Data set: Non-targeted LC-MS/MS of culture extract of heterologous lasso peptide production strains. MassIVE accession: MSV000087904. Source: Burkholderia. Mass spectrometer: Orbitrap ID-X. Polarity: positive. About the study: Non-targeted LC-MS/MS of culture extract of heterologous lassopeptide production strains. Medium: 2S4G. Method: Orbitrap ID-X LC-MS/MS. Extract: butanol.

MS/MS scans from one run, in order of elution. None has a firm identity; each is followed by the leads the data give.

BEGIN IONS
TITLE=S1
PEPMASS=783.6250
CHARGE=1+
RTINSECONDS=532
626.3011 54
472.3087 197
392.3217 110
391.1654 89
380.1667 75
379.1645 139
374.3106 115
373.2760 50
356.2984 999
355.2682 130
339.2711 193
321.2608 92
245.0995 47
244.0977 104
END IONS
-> Best ion formula, uncertain: C48H83N2O6+. Another ion of the same compound would help confirm this.

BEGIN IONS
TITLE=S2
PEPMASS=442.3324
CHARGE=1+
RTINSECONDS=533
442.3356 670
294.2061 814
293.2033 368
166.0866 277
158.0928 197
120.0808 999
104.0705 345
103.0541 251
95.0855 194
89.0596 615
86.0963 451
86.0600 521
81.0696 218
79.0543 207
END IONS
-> Best ion formula, uncertain: C28H44NO3+.
Assigned peaks: 79.0543: C6H7+ | 81.0696: C6H9+ | 86.0600: C4H8NO+ | 86.0963: C5H12N+ | 95.0855: C7H11+ | 103.0541: C8H7+ | 104.0705: C4H10NO2+ | 120.0808: C8H10N+ | 166.0866: C9H12NO2+ | 294.2061: C17H28NO3+ | 442.3356: precursor

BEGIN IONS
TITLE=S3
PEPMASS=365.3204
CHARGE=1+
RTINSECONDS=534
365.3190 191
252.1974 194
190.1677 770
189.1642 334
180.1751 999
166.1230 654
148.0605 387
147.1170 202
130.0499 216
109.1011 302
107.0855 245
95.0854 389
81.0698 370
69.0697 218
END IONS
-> Composition C27H41+; not identified further. A better scan would help confirm this. Some main peaks are unassigned, so the spectrum may be mixed.

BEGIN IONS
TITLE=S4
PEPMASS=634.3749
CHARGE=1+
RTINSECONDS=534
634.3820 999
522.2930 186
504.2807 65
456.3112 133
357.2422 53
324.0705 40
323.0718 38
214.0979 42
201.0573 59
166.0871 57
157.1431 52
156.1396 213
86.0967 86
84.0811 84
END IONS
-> Fragments with one fitting formula: 86.0967 C5H12N+, 84.0811 C5H10N+. Often a marker: 86.0967 (leucine or isoleucine immonium), 84.0811 (lysine or pipecolate immonium); isomers are possible.

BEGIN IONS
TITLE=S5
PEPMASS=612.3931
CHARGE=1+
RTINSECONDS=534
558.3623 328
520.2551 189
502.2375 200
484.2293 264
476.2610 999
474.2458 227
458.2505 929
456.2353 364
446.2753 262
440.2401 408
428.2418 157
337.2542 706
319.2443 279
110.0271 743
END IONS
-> Neutral losses: 3 H2O to 558.3623.

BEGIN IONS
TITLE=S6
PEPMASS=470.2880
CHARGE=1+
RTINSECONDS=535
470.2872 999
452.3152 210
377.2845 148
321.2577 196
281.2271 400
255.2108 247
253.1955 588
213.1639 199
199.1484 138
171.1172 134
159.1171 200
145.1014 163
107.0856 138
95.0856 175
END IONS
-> Best ion formula, uncertain: C26H41NNaO5+. Another ion of the same compound would help confirm this.
Assigned peaks: 95.0856: C7H11+ | 107.0856: C8H11+ | 145.1014: C11H13+ | 159.1171: C12H15+ | 171.1172: C13H15+ | 199.1484: C15H19+ | 213.1639: C16H21+ | 253.1955: C19H25+ | 255.2108: C19H27+ | 281.2271: C21H29+ | 321.2577: C24H33+ | 470.2872: precursor

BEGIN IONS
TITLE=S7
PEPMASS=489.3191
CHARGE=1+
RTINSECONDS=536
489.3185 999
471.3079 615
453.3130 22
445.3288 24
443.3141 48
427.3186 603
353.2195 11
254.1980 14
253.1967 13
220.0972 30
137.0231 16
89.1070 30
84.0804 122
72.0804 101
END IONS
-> Neutral losses: H2O to 471.3079. Fragments with one fitting formula: 84.0804 C5H10N+, 72.0804 C4H10N+. Often a marker: 84.0804 (lysine or pipecolate immonium); isomers are possible. Formula candidates: C24H45N2O8+ (score 0.19, explains 84%).

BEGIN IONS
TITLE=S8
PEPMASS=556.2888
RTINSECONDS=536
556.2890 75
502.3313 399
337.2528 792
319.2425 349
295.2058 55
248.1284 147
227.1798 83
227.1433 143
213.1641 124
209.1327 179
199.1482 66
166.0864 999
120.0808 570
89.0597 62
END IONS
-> Ion C29H43NNaO8+, likely [M+Na]+ of C29H43NO8; structure open. A better scan would help confirm this.
Assigned peaks: 120.0808: C8H10N+ | 166.0864: C9H12NO2+ | 199.1482: C15H19+ | 209.1327: C16H17+ | 213.1641: C16H21+ | 227.1433: C16H19O+ | 227.1798: C17H23+ | 248.1284: C14H18NO3+ | 295.2058: C21H27O+ | 319.2425: C24H31+ | 337.2528: C24H33O+ | 556.2890: precursor

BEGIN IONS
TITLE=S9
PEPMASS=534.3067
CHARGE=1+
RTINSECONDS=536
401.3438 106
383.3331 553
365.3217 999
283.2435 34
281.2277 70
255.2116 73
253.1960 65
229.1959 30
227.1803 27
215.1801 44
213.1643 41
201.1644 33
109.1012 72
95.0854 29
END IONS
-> Composition C29H44NO8+; not identified further. A better scan would help confirm this.
Assigned peaks: 109.1012: C8H13+ | 213.1643: C16H21+ | 215.1801: C16H23+ | 253.1960: C19H25+ | 255.2116: C19H27+ | 281.2277: C21H29+ | 365.3217: C27H41+

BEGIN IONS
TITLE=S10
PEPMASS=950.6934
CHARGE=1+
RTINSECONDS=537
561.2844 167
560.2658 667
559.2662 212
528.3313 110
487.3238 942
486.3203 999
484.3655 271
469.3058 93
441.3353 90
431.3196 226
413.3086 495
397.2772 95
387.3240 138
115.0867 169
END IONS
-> Ion C54H96NO12+, likely [2M+NH4]+ of C27H46O6; structure open. Another ion of the same compound would help confirm this.
Assigned peaks: 413.3086: C30H39N+• | 431.3196: C30H41NO+• | 441.3353: C29H45O3+ | 484.3655: C27H50NO6+ | 486.3203: C29H44NO5+ | 487.3238: C36H41N+• | 528.3313: C28H48O9+•

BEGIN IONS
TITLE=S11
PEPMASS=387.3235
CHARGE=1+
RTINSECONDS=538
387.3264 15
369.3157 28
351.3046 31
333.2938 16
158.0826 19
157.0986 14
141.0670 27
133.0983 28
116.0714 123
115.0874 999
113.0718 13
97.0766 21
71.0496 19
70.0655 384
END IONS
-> [M+H]+ of C21H42N2O4; a weak lead is 3-hydroxyhexadecanoyl ornithine, CCCCCCCCCCCCCC(O)CC(=O)NC(CCCN)C(=O)O or something close to it. Class: Carboxylic acids and derivatives.
Possible structures for C21H42N2O4 [M+H]+ (probability): 3-hydroxyhexadecanoyl ornithine, CCCCCCCCCCCCCC(O)CC(=O)NC(CCCN)C(=O)O 0.56 | other 0.44
Assigned peaks: 70.0655: C4H8N+ | 115.0874: C5H11N2O+ | 116.0714: C5H10NO2+ | 387.3264: precursor

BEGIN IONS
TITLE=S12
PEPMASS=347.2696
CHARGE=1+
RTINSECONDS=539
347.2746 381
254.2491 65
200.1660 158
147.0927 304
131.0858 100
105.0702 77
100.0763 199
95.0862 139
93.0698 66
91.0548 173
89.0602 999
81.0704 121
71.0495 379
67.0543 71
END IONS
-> Fragments with one fitting formula: 131.0858 C10H11+, 105.0702 C8H9+, 100.0763 C5H10NO+, 95.0862 C7H11+, 93.0698 C7H9+, 91.0548 C7H7+, 89.0602 C4H9O2+, 81.0704 C6H9+, 71.0495 C4H7O+, 67.0543 C5H7+. Often a marker: 91.0548 (benzyl or tropylium), 89.0602 (polyethylene glycol unit); isomers are possible.

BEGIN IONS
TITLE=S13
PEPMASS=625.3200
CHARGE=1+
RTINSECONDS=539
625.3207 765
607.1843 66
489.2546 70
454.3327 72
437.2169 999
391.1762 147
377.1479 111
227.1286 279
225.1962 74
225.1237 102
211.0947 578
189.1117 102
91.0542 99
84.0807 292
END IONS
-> Fragments with one fitting formula: 91.0542 C7H7+, 84.0807 C5H10N+. Often a marker: 84.0807 (lysine or pipecolate immonium); isomers are possible.

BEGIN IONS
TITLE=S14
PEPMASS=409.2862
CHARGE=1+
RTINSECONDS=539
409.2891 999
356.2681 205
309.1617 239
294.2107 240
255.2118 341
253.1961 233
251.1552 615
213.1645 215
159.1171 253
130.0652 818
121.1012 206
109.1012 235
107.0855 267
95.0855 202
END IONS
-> Fragments with one fitting formula: 159.1171 C12H15+, 130.0652 C9H8N+, 121.1012 C9H13+, 109.1012 C8H13+, 107.0855 C8H11+, 95.0855 C7H11+. Often a marker: 130.0652 (indole methylene); isomers are possible. Formula candidates: C26H37N2O2+ (score 0.22, explains 86%).

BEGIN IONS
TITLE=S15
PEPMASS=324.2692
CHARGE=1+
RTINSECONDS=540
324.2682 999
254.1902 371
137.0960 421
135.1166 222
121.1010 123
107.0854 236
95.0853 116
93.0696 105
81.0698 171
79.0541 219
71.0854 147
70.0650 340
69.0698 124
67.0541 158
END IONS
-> Fragments with one fitting formula: 135.1166 C10H15+, 121.1010 C9H13+, 107.0854 C8H11+, 95.0853 C7H11+, 93.0696 C7H9+, 81.0698 C6H9+, 79.0541 C6H7+, 71.0854 C5H11+, 70.0650 C4H8N+, 69.0698 C5H9+, 67.0541 C5H7+. Often a marker: 70.0650 (proline immonium); isomers are possible.

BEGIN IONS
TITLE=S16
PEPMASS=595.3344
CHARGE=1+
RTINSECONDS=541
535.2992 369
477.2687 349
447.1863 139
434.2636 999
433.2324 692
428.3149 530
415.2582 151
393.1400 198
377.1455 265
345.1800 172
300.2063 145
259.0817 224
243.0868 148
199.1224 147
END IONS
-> No annotation.

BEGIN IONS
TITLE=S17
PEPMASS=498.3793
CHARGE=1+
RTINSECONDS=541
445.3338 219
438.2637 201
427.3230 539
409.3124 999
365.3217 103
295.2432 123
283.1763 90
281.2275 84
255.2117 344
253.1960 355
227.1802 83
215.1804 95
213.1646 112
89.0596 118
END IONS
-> Ion C28H52NO6+, likely [M+NH4]+ of C28H48O6; structure open.

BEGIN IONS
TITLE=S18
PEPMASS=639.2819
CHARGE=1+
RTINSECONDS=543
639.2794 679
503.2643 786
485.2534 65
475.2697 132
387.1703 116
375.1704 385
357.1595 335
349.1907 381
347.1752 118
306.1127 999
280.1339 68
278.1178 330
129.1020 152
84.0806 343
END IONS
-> Fragments with one fitting formula: 129.1020 C6H13N2O+, 84.0806 C5H10N+. Often a marker: 84.0806 (lysine or pipecolate immonium); isomers are possible.

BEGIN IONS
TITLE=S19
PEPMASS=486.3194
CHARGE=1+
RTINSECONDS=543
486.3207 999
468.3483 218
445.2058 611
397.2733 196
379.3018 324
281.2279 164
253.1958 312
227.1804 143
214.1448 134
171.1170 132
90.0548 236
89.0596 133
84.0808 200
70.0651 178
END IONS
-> Composition C27H45NNaO5+; not identified further. Another ion of the same compound would help confirm this.
Assigned peaks: 70.0651: C4H8N+ | 84.0808: C5H10N+ | 90.0548: C3H8NO2+ | 171.1170: C13H15+ | 214.1448: C11H20NO3+ | 227.1804: C17H23+ | 253.1958: C19H25+ | 397.2733: C26H37O3+ loss of CH8NNaO2 | 486.3207: precursor

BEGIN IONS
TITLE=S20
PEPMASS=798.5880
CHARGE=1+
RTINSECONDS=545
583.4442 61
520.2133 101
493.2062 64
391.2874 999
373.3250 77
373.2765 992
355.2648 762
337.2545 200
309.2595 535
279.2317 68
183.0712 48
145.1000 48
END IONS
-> [2M+NH4]+ of C24H38O4; best candidate, uncertain: 12-Ketolithocholic acid, CC(CCC(=O)O)C1CCC2C3CCC4CC(O)CCC4(C)C3CC(=O)C12C. Another ion of the same compound would help confirm this.
Assigned peaks: 279.2317: C18H31O2+ | 355.2648: C24H35O2+ | 373.2765: C27H35N+• | 391.2874: C27H37NO+•

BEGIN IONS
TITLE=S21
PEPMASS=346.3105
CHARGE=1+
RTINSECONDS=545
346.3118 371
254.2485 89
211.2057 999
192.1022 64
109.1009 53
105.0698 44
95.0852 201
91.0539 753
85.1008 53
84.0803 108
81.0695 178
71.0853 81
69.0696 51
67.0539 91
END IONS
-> Ion C23H40NO+, likely [M]+ of C23H40NO; structure open.
Possible structures for C23H40NO [M]+ (probability): CCCCCCCCCC(=O)CCCC[N+](C)(C)Cc1ccccc1 (in silico) 0.19 | other 0.81
Assigned peaks: 67.0539: C5H7+ | 69.0696: C5H9+ | 71.0853: C5H11+ | 81.0695: C6H9+ | 84.0803: C5H10N+ | 85.1008: C6H13+ | 91.0539: C7H7+ | 95.0852: C7H11+ | 105.0698: C8H9+ | 109.1009: C8H13+ | 211.2057: C14H27O+ | 254.2485: C16H32NO+ loss of C7H8 | 346.3118: precursor

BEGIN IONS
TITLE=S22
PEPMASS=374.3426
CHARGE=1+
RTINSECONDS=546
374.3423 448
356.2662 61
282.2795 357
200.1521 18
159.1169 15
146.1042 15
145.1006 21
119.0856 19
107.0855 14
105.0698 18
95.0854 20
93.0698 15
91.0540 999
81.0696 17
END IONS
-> Ion C25H44NO+, likely [M]+ of C25H44NO; structure open. Class: Benzene and substituted derivatives.
Possible structures for C25H44NO [M]+ (probability): benzyl-hexadecanoyl-dimethylazanium, CCCCCCCCCCCCCCCC(=O)[N+](C)(C)Cc1ccccc1 0.26 | CCCCCCCCCCC(=O)CCCCC[N+](C)(C)Cc1ccccc1 (in silico) 0.06 | other 0.68
Assigned peaks: 91.0540: C7H7+ | 282.2795: C18H36NO+ loss of C7H8 | 374.3423: precursor

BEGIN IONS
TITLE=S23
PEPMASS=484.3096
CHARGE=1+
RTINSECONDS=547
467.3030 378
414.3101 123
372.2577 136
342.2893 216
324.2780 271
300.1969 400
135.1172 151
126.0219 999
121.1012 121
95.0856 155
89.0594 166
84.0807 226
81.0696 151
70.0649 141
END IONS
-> [M+H]+ of C26H45NO5S; probably Taurolithocholic acid, CC(CCC(=O)NCCS(=O)(=O)O)C1CCC2C3CCC4CC(O)CCC4(C)C3CCC12C or a near isomer.
Assigned peaks: 70.0649: C4H8N+ | 81.0696: C6H9+ | 84.0807: C5H10N+ | 95.0856: C7H11+ | 121.1012: C9H13+ | 126.0219: C2H8NO3S+ | 135.1172: C10H15+ | 372.2577: C20H38NO3S+

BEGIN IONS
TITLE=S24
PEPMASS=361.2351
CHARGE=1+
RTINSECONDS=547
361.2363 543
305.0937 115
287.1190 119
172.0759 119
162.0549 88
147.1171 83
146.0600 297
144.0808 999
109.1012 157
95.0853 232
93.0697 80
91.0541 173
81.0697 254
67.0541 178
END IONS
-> Ion C20H34NaO4+, likely [M+Na]+ of C20H34O4; structure open. Some main peaks are unassigned, so the spectrum may be mixed.

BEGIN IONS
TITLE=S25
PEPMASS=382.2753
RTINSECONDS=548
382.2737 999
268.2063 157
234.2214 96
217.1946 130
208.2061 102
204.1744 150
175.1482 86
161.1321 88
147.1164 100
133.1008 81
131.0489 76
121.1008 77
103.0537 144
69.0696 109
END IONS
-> Composition C25H36NO2+; not identified further. A better scan would help confirm this.
Assigned peaks: 69.0696: C5H9+ | 103.0537: C8H7+ | 121.1008: C9H13+ | 131.0489: C9H7O+ | 133.1008: C10H13+ | 147.1164: C11H15+ | 161.1321: C12H17+ | 175.1482: C13H19+ | 204.1744: C14H22N+ | 208.2061: C14H26N+ | 217.1946: C16H25+ | 234.2214: C16H28N+ | 268.2063: C19H26N+ | 382.2737: precursor

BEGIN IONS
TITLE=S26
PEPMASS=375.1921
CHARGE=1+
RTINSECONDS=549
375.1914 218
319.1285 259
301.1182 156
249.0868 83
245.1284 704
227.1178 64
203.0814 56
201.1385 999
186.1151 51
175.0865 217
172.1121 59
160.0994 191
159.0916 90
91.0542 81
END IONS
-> Best ion formula, uncertain: C20H27N2O5+.
Assigned peaks: 91.0542: C7H7+ | 159.0916: C10H11N2+ | 160.0994: C10H12N2+• | 172.1121: C12H14N+ | 175.0865: C10H11N2O+ | 201.1385: C13H17N2+ | 203.0814: C11H11N2O2+ | 227.1178: C14H15N2O+ | 245.1284: C14H17N2O2+ | 249.0868: C12H13N2O4+ | 301.1182: C16H17N2O4+ loss of C4H10O | 319.1285: C16H19N2O5+ loss of C4H8 | 375.1914: precursor

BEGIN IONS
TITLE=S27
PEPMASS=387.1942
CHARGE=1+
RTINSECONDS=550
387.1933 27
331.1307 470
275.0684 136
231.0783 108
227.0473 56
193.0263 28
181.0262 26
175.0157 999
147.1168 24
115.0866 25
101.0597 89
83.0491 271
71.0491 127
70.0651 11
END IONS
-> Best ion formula, uncertain: C21H27N2O5+.

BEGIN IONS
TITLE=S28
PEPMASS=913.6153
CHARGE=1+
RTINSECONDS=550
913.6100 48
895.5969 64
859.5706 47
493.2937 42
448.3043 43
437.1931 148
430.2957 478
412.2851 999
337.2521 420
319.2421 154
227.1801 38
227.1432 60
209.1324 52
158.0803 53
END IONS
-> [M+H]+ of C52H84N2O11; a weak lead is CC(CCC(=O)NCC(=O)OC1CCC2(C)C(C1)CC(O)C1C2CC(O)C2(C)C(C(C)CCC(=O)NCC(=O)O)CCC12)C1CCC2C3C(O)CC4CC(O)CCC4(C)C3CC(O)C12C or something close to it.
Possible structures for C52H84N2O11 [M+H]+ (probability): CC(CCC(=O)NCC(=O)OC1CCC2(C)C(C1)CC(O)C1C2CC(O)C2(C)C(C(C)CCC(=O)NCC(=O)O)CCC12)C1CCC2C3C(O)CC4CC(O)CCC4(C)C3CC(O)C12C 0.38 | other 0.62
Assigned peaks: 158.0803: C7H12NO3+ | 209.1324: C16H17+ | 227.1432: C16H19O+ | 319.2421: C24H31+ | 337.2521: C24H33O+ | 412.2851: C26H38NO3+ | 430.2957: C26H40NO4+ | 437.1931: C21H29N2O8+ | 448.3043: C26H42NO5+ | 493.2937: C31H41O5+ | 859.5706: C48H79N2O11+ loss of C4H6 | 913.6100: precursor

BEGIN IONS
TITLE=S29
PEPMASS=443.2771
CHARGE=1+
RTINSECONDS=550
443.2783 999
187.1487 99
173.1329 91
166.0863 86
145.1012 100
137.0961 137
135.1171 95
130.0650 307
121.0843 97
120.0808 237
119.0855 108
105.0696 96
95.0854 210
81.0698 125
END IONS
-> Fragments with one fitting formula: 173.1329 C13H17+, 145.1012 C11H13+, 137.0961 C9H13O+, 135.1171 C10H15+, 130.0650 C9H8N+, 120.0808 C8H10N+, 119.0855 C9H11+, 105.0696 C8H9+, 95.0854 C7H11+, 81.0698 C6H9+. Often a marker: 130.0650 (indole methylene), 120.0808 (phenylalanine immonium); isomers are possible.
